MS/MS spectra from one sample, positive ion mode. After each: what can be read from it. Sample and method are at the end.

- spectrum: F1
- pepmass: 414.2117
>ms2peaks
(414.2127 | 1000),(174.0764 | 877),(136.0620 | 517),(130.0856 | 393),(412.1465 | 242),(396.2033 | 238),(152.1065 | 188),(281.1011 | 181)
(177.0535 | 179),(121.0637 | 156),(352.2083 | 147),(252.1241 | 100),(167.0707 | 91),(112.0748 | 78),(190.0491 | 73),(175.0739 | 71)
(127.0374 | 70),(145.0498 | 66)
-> Small ions: 167.0707 C9H11O3+, 136.0620 C5H6N5+. Often a marker: 136.0620 (protonated adenine); isomers are possible. Candidate ion formulas, none certain: C19H29N5NaO4+, score 0.09. RT = 1.4 min

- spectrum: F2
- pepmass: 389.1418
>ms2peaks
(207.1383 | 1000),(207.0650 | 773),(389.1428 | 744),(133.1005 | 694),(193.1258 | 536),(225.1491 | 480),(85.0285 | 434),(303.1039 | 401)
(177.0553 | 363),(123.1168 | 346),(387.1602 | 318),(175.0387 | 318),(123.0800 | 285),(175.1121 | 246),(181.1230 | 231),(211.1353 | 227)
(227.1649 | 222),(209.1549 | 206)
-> Likely formula C15H26O10 ([M+Na]+, ion C15H26NaO10+). A better scan would help confirm this. RT = 1.7 min.
Peak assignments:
389.1428: C15H26NaO10+ (precursor)
303.1039: C11H20NaO8+ (loss of C4H6O2)
227.1649: C13H23O3+ (loss of C2H3NaO7)
225.1491: C13H21O3+ (loss of C2H5NaO7)
207.1383: C13H19O2+ (loss of C2H7NaO8)
207.0650: C11H11O4+ (loss of C4H15NaO6)
181.1230: C11H17O2+
177.0553: C10H9O3+
175.1121: C12H15O+
175.0387: C10H7O3+
133.1005: C10H13+
123.1168: C9H15+
123.0800: C8H11O+
85.0285: C4H5O2+

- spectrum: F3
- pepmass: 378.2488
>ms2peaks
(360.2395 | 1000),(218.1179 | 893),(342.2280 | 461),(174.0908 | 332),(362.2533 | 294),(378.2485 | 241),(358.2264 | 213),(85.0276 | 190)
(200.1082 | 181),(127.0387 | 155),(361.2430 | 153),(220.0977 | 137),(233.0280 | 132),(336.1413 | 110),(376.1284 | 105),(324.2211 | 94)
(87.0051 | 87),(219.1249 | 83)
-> [M+H]+ of C18H35NO7; a weak lead is O=C(CCCO)CCCCC(O)CCCC(O)C1NC(CO)C(O)C1O or something close to it. RT = 1.4 min

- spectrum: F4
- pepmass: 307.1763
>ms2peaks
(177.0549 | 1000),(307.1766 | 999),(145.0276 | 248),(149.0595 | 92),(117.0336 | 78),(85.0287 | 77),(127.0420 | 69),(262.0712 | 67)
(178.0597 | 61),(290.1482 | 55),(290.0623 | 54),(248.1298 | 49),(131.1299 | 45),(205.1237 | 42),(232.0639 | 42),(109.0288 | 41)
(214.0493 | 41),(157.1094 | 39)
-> Likely Feruloyl agmatine, COc1cc(C=CC(=O)NCCCCNC(=N)N)ccc1O (C15H22N4O3, [M+H]+). Likely class: Cinnamic acids and derivatives. RT = 1.7 min.
Peak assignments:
307.1766: C15H23N4O3+ (precursor)
177.0549: C10H9O3+ feruloyl acylium
149.0595: C9H9O2+ from *C=Cc1ccc(O)c(OC)c1
145.0276: C9H5O2+ (loss of C6H18N4O)
131.1299: C5H15N4+ from *NCCCCNC(=N)N
117.0336: C8H5O+ (loss of C7H18N4O2)
109.0288: C6H5O2+ (loss of C9H18N4O)
85.0287: C4H5O2+
Ranked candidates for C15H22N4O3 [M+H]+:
80% Feruloyl agmatine, COc1cc(C=CC(=O)NCCCCNC(=N)N)ccc1O
20% other

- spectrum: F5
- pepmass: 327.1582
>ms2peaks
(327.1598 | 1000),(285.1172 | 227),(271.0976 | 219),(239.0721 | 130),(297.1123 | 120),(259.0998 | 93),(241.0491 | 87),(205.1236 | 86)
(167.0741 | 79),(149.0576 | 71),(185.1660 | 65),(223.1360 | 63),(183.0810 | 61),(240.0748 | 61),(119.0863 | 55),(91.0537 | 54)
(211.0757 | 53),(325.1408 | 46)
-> Composition C20H23O4+; not identified further. A better scan would help confirm this. RT = 1.6 min

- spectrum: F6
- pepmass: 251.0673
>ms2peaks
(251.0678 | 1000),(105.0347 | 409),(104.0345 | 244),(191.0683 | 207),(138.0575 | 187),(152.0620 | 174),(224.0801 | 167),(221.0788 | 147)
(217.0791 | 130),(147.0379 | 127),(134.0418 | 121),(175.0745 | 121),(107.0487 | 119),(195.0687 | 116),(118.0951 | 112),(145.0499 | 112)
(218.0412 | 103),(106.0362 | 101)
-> Neutral losses: H2S to 217.0791. Small ions: 104.0345 C3H6NO3+. RT = 1.6 min

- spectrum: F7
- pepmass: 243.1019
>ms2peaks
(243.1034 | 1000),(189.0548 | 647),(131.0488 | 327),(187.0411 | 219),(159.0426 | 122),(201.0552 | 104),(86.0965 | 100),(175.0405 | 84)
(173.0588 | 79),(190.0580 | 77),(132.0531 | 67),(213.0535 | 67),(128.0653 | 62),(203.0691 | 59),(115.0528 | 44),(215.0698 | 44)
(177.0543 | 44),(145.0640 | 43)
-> Neutral losses: C3H6 to 201.0552. Small ions: 86.0965 C5H12N+. Often a marker: 86.0965 (leucine or isoleucine immonium); isomers are possible. RT = 1.5 min

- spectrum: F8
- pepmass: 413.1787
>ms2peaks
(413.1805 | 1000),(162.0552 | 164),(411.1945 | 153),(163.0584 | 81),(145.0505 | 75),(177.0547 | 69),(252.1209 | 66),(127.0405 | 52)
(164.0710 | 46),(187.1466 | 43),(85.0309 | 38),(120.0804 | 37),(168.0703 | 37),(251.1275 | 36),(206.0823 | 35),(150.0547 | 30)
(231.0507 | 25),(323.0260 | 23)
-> Small ions: 120.0804 C8H10N+. Often a marker: 120.0804 (phenylalanine immonium); isomers are possible. RT = 1.7 min

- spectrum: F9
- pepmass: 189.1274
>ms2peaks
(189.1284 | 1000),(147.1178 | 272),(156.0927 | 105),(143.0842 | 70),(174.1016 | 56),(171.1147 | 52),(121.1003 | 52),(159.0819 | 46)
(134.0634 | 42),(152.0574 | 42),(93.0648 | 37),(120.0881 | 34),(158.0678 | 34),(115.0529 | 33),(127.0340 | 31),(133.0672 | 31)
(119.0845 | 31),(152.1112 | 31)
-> Tentative composition C13H17O+. RT = 1.7 min

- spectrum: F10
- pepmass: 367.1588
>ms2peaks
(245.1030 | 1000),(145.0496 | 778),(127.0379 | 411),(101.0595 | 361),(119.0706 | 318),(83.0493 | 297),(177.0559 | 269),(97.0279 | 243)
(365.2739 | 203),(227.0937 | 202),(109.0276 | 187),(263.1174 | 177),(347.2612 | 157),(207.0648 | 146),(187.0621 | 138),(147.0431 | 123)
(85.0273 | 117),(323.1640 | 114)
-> Tentative composition C15H27O10+. A better scan would help confirm this. RT = 1.7 min.
Peak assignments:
245.1030: C11H17O6+ (loss of C4H10O4)
147.0431: C9H7O2+
145.0496: C6H9O4+
119.0706: C5H11O3+
109.0276: C6H5O2+
101.0595: C5H9O2+
97.0279: C5H5O2+
83.0493: C5H7O+

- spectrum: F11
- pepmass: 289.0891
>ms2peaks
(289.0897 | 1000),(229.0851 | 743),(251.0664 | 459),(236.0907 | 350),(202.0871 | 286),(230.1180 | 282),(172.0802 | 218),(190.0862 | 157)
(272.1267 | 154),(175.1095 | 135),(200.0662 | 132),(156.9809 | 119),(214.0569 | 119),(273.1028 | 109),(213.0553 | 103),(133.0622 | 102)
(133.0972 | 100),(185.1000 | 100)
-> Neutral losses: C2H5NO2 to 214.0569. Small ions: 133.0972 C5H13N2O2+. RT = 1.4 min

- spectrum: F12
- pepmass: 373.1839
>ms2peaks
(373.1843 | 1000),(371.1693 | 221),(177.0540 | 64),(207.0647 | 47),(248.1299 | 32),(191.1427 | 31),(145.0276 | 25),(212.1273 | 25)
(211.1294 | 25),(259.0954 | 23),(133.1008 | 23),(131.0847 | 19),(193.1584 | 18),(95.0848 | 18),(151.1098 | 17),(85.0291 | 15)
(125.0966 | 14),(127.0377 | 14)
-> Small ions: 133.1008 C10H13+, 125.0966 C8H13O+. RT = 1.7 min

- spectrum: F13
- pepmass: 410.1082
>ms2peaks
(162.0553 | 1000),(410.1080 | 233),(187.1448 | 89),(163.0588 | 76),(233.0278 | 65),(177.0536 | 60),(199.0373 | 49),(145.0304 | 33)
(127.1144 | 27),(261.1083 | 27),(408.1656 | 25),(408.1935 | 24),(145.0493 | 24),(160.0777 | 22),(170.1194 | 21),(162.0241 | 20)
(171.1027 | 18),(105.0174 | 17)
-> Likely formula C18H19NO10 ([M+H]+, ion C18H20NO10+). A better scan would help confirm this. RT = 1.5 min.
Peak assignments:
410.1080: C18H20NO10+ (precursor)
177.0536: C10H9O3+
162.0553: C9H8NO2+

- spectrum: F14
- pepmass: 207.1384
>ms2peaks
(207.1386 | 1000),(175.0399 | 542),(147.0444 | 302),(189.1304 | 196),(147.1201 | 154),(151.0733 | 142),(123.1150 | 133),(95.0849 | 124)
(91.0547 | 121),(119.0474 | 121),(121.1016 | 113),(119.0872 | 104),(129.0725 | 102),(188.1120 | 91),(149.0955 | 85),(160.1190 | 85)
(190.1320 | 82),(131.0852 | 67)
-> Composition C13H19O2+; not identified further. A better scan would help confirm this. RT = 1.7 min

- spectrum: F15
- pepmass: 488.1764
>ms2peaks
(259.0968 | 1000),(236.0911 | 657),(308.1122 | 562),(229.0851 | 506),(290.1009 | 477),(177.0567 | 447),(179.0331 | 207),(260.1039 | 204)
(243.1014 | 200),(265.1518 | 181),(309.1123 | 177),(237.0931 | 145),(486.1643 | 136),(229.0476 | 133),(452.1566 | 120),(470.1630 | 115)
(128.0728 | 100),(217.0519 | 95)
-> Likely formula C21H29NO12 ([M+H]+, ion C21H30NO12+). RT = 1.4 min.
Peak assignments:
452.1566: C21H26NO10+ (loss of 2 H2O)
309.1123: C19H17O4+ (loss of C2H13NO8)
308.1122: C15H18NO6+ (loss of C6H12O6)
260.1039: C15H16O4+•
259.0968: C15H15O4+
243.1014: C15H15O3+
236.0911: C12H14NO4+
229.0851: C14H13O3+
179.0331: C9H7O4+
177.0567: C13H7N+•

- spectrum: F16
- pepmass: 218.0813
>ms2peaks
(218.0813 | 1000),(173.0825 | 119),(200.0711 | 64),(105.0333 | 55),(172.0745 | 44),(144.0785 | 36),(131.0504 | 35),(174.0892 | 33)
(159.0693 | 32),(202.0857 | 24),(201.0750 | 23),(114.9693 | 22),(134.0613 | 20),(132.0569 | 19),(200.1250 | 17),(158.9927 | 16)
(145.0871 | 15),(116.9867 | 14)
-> Composition C12H12NO3+; not identified further. RT = 1.4 min

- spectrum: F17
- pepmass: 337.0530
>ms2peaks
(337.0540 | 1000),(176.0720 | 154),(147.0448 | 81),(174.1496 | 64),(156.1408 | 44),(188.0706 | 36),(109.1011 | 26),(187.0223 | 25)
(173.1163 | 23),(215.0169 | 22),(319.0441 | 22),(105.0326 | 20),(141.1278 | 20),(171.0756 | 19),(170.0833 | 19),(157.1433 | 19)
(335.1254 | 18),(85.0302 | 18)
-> Small ions: 109.1011 C8H13+. RT = 1.5 min

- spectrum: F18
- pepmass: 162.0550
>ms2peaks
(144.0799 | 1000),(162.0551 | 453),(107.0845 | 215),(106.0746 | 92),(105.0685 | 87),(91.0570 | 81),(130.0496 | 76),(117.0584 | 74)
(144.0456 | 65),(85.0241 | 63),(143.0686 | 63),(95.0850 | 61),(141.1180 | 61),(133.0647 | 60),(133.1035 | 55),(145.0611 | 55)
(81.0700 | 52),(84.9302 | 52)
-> Tentative composition C9H8NO2+. Some main peaks are unassigned, so the spectrum may be mixed. RT = 1.4 min

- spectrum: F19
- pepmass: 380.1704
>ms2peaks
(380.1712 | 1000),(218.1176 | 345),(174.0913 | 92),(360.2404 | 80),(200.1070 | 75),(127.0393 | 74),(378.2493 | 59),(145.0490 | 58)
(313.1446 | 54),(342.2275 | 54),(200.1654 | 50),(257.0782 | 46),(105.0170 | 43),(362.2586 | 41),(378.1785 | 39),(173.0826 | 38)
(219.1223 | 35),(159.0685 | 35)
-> Likely formula C19H25NO7 ([M+H]+, ion C19H26NO7+). RT = 1.5 min.
Peak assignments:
380.1712: C19H26NO7+ (precursor)
218.1176: C13H16NO2+ (loss of C6H10O5)
200.1654: C11H22NO2+ (loss of C8H4O5)
200.1070: C13H14NO+ (loss of C6H12O6)
174.0913: C11H12NO+
173.0826: C11H11NO+•
159.0685: C10H9NO+•
145.0490: C6H9O4+
127.0393: C6H7O3+

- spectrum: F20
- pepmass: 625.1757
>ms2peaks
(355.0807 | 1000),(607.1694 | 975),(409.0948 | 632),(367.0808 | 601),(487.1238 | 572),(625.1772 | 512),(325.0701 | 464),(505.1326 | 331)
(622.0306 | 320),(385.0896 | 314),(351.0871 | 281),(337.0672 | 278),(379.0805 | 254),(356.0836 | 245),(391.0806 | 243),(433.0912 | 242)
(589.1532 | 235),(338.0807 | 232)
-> Neutral losses: 2 H2O to 589.1532. RT = 1.7 min

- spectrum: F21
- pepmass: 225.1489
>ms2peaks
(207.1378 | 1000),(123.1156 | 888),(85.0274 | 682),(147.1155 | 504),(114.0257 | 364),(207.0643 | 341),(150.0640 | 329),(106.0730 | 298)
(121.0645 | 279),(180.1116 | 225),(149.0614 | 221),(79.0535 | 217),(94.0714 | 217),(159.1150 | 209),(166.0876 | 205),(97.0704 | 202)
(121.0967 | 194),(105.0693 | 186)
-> Composition C13H21O3+; not identified further. Some main peaks are unassigned, so the spectrum may be mixed. RT = 1.7 min

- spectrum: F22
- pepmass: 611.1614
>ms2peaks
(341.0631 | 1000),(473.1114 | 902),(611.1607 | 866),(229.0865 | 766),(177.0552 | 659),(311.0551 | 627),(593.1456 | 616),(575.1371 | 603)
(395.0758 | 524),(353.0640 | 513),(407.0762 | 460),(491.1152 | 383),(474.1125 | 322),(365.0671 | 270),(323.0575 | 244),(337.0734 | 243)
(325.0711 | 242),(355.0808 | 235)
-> Composition C27H31O16+; not identified further. RT = 1.6 min

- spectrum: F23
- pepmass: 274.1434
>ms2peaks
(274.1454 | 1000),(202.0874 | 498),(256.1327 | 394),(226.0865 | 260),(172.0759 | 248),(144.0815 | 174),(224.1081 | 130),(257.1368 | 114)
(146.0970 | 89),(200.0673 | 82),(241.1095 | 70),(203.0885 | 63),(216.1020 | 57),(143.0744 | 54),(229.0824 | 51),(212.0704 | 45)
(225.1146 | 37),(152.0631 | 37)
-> Neutral losses: H2O to 256.1327. Small ions: 146.0970 C10H12N+. RT = 1.7 min

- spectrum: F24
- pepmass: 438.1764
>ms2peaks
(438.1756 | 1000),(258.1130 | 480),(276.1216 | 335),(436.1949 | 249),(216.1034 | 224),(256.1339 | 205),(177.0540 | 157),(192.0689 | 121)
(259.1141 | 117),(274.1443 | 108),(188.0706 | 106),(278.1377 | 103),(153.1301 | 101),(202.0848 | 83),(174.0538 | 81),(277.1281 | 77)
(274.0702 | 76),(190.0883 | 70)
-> Tentative composition C21H28NO9+. RT = 1.6 min

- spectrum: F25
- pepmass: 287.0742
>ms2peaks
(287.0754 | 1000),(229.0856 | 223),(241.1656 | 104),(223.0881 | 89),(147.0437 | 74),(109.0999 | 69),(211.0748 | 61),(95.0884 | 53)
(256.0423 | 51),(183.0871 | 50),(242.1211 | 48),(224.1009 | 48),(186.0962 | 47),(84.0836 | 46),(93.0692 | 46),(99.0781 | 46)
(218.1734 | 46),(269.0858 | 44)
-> Small ions: 93.0692 C7H9+. RT = 1.7 min

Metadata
Sample origin: Citrus sinensis
Mass spectrometer: maXis 4G
Preparation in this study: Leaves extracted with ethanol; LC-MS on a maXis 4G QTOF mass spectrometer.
Material: leaf
Extract: ethanol
Method: maXis 4G LC-MS
Data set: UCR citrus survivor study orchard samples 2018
